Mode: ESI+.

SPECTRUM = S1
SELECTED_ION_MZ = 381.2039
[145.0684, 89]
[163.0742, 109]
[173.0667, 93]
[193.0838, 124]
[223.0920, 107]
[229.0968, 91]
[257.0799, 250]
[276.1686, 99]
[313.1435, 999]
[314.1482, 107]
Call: Best ion formula, uncertain: C22H30NaO4+. It comes off at 11.6 min.

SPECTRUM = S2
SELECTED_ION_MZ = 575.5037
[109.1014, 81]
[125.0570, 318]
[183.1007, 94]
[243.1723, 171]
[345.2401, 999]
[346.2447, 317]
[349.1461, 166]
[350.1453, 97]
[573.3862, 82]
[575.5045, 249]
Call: Fragments with one fitting formula: 109.1014 C8H13+. It comes off at 11.3 min.

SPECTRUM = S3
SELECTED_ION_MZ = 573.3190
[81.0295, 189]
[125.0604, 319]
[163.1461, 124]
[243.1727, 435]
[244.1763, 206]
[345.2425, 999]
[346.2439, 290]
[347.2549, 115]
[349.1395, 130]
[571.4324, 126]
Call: Fragments with one fitting formula: 125.0604 C7H9O2+. It comes off at 11.2 min.

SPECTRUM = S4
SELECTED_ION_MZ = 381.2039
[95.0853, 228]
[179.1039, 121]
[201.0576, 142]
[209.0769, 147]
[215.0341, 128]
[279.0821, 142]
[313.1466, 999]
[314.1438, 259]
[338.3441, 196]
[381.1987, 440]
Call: Best ion formula, uncertain: C22H30NaO4+. Much of the strong signal is not assigned to this ion. It comes off at 11.4 min.

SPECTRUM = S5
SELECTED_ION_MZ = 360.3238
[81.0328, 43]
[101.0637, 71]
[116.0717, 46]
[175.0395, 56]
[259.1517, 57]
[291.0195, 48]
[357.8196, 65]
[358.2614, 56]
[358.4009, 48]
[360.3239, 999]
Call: Ion formula C22H43NNaO+; adduct and structure open. This ion alone may not settle the call. It comes off at 11.3 min.

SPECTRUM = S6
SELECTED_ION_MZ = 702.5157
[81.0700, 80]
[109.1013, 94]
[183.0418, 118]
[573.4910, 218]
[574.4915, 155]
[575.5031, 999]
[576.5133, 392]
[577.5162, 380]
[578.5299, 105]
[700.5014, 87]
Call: Tentatively CCCCCC=CCC=CCCCCCCCC(=O)OCC(COP(=O)(O)OCC)OC(=O)CCCCCCCCCCCCCCC or a related isomer (C39H73O8P, [M+H]+). Likely class: Glycerophospholipids. What was isolated is the M+1 isotope of that ion. It comes off at 11.6 min.

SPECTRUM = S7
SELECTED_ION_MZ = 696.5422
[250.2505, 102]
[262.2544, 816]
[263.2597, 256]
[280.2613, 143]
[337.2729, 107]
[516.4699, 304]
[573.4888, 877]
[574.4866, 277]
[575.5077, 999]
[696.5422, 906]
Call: Ion formula C40H74NO8+; adduct and structure open. It comes off at 11.5 min.

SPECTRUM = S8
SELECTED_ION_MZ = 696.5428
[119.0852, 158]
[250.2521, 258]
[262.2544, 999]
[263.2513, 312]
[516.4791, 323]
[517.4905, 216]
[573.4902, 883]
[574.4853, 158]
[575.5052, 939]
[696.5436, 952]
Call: Ion formula C40H74NO8+; adduct and structure open. A better scan would help confirm this. It comes off at 11.5 min.

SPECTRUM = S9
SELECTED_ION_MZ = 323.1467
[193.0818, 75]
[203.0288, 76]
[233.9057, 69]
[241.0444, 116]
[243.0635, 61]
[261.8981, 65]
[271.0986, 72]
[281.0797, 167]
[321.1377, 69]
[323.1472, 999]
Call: Unknown. It comes off at 11.3 min.

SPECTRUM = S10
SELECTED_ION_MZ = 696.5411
[149.1335, 99]
[155.0101, 87]
[183.0424, 77]
[262.2542, 228]
[421.2763, 85]
[517.4824, 98] C31H65O5+
[573.4919, 334]
[574.4936, 95]
[575.5006, 999] C37H67O4+
[576.5269, 81]
Call: Best ion formula, uncertain: C40H74NO8+. A better scan would help confirm this. It comes off at 11.5 min.

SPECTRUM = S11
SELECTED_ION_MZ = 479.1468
[127.0187, 54]
[209.0806, 50] C11H13O4+
[249.1048, 64]
[251.0684, 999] C14H12NaO3+
[252.0716, 264]
[263.1901, 46]
[269.0784, 132] C14H14NaO4+
[270.0778, 113]
[476.4067, 62]
[477.2412, 55]
Call: Ion formula C28H24NaO6+; adduct and structure open. A better scan would help confirm this. It comes off at 11.3 min.

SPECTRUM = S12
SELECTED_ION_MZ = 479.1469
[189.0547, 76] C11H9O3+
[251.0694, 999] C16H11O3+
[252.0726, 247]
[268.8844, 57]
[269.0775, 310] C14H14NaO4+
[353.0326, 75]
[369.1067, 59]
[459.1808, 68]
[463.3604, 73]
[476.3992, 58]
Call: Ion formula C28H24NaO6+; adduct and structure open. A better scan would help confirm this. It comes off at 11.3 min.

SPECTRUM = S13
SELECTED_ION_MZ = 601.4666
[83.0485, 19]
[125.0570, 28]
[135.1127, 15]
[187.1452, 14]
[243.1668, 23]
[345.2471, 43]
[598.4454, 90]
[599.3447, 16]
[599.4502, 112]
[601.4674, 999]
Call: Best ion formula, uncertain: C34H65O8+. It comes off at 11.4 min.

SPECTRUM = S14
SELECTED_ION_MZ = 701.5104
[95.0848, 53] C7H11+
[183.0417, 69] C5H12O5P+
[313.2721, 85] C19H37O3+
[421.2691, 56] C21H42O6P+
[573.4876, 306] C37H65O4+
[574.4876, 111]
[575.5046, 999] C37H67O4+
[576.5062, 506]
[577.5216, 340]
[578.5214, 97]
Call: Tentatively CCCCCC=CCC=CCCCCCCCC(=O)OCC(COP(=O)(O)OCC)OC(=O)CCCCCCCCCCCCCCC or a related isomer (C39H73O8P, [M+H]+). It comes off at 11.6 min.
Chance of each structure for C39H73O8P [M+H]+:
  1-palmitoyl-2-linoleoyl-glycero-3-phosphoethanol, CCCCCC=CCC=CCCCCCCCC(=O)OC(COC(=O)CCCCCCCCCCCCCCC)COP(=O)(O)OCC (0.30)
  CCCCCC=CCC=CCCCCCCCC(=O)OCC(COP(=O)(O)OCC)OC(=O)CCCCCCCCCCCCCCC (0.14)
  not listed (0.56)

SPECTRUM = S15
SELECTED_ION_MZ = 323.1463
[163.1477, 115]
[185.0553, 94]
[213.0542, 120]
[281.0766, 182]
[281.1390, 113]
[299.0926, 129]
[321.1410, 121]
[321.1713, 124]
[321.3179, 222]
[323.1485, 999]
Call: Fragments with one fitting formula: 163.1477 C12H19+. It comes off at 11.2 min.

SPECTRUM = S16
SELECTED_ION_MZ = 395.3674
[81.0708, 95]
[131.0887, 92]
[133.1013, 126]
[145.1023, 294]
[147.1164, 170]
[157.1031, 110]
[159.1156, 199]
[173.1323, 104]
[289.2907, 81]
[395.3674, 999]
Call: Ion formula C29H47+; adduct and structure open. A better scan would help confirm this. It comes off at 11.2 min.

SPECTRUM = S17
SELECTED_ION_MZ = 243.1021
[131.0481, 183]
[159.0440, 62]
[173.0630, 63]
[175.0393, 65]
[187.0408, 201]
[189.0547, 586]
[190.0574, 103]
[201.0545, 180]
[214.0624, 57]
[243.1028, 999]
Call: Mass differences fit C3H6 to 201.0545, C5H8 to 175.0393. It comes off at 11.5 min.

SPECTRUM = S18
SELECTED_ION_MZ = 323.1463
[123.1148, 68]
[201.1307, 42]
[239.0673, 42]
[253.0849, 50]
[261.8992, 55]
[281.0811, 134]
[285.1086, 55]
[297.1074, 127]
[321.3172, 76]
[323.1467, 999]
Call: No confident match or formula. It comes off at 11.3 min.

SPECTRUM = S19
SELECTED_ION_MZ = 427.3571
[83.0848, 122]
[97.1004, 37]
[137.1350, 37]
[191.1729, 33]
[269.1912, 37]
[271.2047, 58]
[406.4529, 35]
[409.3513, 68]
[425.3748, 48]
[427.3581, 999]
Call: Ion formula C29H47O2+; adduct and structure open. It comes off at 11.2 min.

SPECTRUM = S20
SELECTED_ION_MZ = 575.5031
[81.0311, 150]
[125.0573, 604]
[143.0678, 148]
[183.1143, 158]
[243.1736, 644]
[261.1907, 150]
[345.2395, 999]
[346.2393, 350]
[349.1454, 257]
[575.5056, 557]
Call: Not annotated. It comes off at 11.4 min.

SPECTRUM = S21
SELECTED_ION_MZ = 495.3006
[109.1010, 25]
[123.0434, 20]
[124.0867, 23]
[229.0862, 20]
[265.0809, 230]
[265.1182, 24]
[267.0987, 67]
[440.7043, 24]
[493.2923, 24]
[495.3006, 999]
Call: Ion formula C29H45NaO3P+; adduct and structure open. This ion alone may not settle the call. It comes off at 11.3 min.

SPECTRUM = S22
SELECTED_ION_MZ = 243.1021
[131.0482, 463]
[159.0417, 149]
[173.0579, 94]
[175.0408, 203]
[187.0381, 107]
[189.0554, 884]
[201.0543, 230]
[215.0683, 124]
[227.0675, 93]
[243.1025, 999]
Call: Ion formula C15H15O3+; adduct and structure open. A better scan would help confirm this. It comes off at 11.5 min.

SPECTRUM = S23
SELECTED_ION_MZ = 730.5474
[292.2972, 494]
[310.3130, 423]
[536.5037, 885] C34H66NO3+
[537.5034, 336] C38H65O+
[554.5134, 999] C34H68NO4+
[555.5160, 559]
[601.5120, 321]
[602.5239, 224] C39H70O4+•
[728.4952, 193]
[728.9995, 151]
Call: Best ion formula, uncertain: C40H76NO10+. A better scan would help confirm this. It comes off at 11.2 min.
Chance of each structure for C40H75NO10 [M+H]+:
  CCCCCCC=CCCCCCCCCCC(O)C(COC1OC(C(=O)O)C(O)C(O)C1O)NC(=O)C(O)CCCCCCCCCCCC (0.27)
  CCCCCC=CCCCCCCCCCC(O)C(COC1OC(C(=O)O)C(O)C(O)C1O)NC(=O)C(O)CCCCCCCCCCCCC (0.03)
  not listed (0.70)

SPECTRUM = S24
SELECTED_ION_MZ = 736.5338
[304.2636, 10] C20H34NO+
[306.2724, 11]
[320.2479, 5]
[482.3011, 8]
[556.4633, 7]
[736.5331, 999] C40H75NNaO9+ precursor
Call: Best ion formula, uncertain: C40H75NNaO9+. A better scan would help confirm this. It comes off at 11.5 min.

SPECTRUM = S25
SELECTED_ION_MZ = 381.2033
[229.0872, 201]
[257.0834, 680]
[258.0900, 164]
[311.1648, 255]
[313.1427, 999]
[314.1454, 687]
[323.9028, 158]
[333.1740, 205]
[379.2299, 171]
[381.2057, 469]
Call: Best ion formula, uncertain: C22H30NaO4+. Much of the strong signal is not assigned to this ion. It comes off at 11.5 min.

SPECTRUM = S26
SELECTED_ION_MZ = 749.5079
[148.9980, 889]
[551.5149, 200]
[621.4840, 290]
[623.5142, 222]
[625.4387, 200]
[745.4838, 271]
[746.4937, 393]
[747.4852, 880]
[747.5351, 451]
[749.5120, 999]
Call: Best ion formula, uncertain: C41H75NaO8P+. This ion alone may not settle the call. It comes off at 11.6 min.

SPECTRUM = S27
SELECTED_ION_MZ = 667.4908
[81.0292, 135]
[121.0274, 151] C7H5O2+
[243.1739, 307] C17H23O+
[279.0285, 125]
[327.1568, 288] C18H24NaO4+
[345.2421, 999] C22H33O3+
[346.2450, 310]
[352.1403, 123]
[427.3659, 158]
[665.4887, 137]
Call: Best ion formula, uncertain: C40H68NaO6+. A better scan would help confirm this. It comes off at 11.2 min.

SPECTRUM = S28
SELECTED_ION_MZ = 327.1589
[211.0761, 38] C14H11O2+
[213.0553, 57] C13H9O3+
[239.0700, 91] C15H11O3+ loss of C5H12O
[241.0471, 87]
[255.0640, 60] C15H11O4+ loss of C5H12
[271.0948, 211] C16H15O4+ loss of C4H8
[285.1066, 113]
[297.1100, 99]
[325.1600, 42]
[327.1593, 999] C20H23O4+ precursor
Call: Ion formula C20H23O4+; adduct and structure open. A better scan would help confirm this. It comes off at 11.3 min.
Chance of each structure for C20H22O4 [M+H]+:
  Dentatin, C=CC(C)(C)c1c2c(c(OC)c3ccc(=O)oc13)C=CC(C)(C)O2 (0.22)
  C=CCc1cc(OC)c(O)c(-c2cc(CC=C)c(O)c(OC)c2)c1 (0.06)
  C=CCc1cc(O)c(O)c(-c2cc(CC=C)cc(OC)c2OC)c1 (0.06)
  Dehydrodieugenol, C=CCc1cc(OC)c(O)c(-c2cc(CC=C)cc(OC)c2O)c1 (0.06)
  not listed (0.60)

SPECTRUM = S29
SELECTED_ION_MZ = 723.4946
[95.0845, 175] C7H11+
[148.9986, 426]
[575.4980, 167] C35H68NaO4+
[597.4852, 758]
[598.4929, 302] C37H67NaO4+•
[599.4944, 213]
[600.5079, 114]
[601.5262, 195]
[721.4769, 174]
[723.4927, 999] C39H73NaO8P+ precursor
Call: Tentatively 1-palmitoyl-2-linoleoyl-glycero-3-phosphoethanol, CCCCCC=CCC=CCCCCCCCC(=O)OC(COC(=O)CCCCCCCCCCCCCCC)COP(=O)(O)OCC or a related isomer (C39H73O8P, [M+Na]+). It comes off at 11.3 min.
Chance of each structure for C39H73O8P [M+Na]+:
  1-palmitoyl-2-linoleoyl-glycero-3-phosphoethanol, CCCCCC=CCC=CCCCCCCCC(=O)OC(COC(=O)CCCCCCCCCCCCCCC)COP(=O)(O)OCC (0.08)
  CCCCCC=CCC=CCCCCCCCC(=O)OC(COC(=O)C(C)CCCCCCCCCCCCC)COP(=O)(O)OCC (0.06)
  CCCC=CCC=CCCCCCCCC(=O)OC(COC(=O)CCCCCCCCCCCCCCCCC)COP(=O)(O)OCC (0.04)
  not listed (0.82)

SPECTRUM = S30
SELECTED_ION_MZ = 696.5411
[81.0717, 107]
[95.0842, 262]
[155.0798, 91]
[262.2520, 449] C18H32N+
[263.2592, 119]
[516.4675, 131] C38H60+•
[517.4745, 110] C38H61+
[573.4857, 344] C37H65O4+
[575.5048, 999] C37H67O4+
[696.5400, 522] C40H74NO8+ precursor
Call: Best ion formula, uncertain: C40H74NO8+. It comes off at 11.5 min.

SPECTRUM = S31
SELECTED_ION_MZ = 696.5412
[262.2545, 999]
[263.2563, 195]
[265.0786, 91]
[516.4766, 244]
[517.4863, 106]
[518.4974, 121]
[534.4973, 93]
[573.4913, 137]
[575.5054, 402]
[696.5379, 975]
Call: Ion formula C40H74NO8+; adduct and structure open. A better scan would help confirm this. It comes off at 11.5 min.

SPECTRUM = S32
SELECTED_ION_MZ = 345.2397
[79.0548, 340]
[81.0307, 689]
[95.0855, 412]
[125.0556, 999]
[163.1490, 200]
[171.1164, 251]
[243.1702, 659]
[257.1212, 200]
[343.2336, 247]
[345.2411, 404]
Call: Best ion formula, uncertain: C20H34NaO3+. It comes off at 11.2 min.

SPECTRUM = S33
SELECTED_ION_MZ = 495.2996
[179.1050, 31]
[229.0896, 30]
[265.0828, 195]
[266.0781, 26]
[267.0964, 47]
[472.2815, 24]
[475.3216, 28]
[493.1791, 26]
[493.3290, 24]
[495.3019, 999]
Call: Ion formula C29H45NaO3P+; adduct and structure open. This ion alone may not settle the call. It comes off at 11.3 min.

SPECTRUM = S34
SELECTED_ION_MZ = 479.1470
[150.0954, 38]
[196.9966, 36]
[251.0676, 999] C14H12NaO3+
[251.9970, 32]
[252.0737, 152]
[269.0767, 212] C14H14NaO4+
[270.0818, 41]
[355.3255, 39]
[476.7772, 44]
[477.2493, 52]
Call: Best ion formula, uncertain: C28H24NaO6+. A better scan would help confirm this. It comes off at 11.3 min.

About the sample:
Organism: Citrus sinensis
MS platform: maXis 4G
Preparation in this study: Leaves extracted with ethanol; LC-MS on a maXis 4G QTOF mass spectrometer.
Method: maXis 4G LC-MS
Extract: ethanol
Material: leaf
Title: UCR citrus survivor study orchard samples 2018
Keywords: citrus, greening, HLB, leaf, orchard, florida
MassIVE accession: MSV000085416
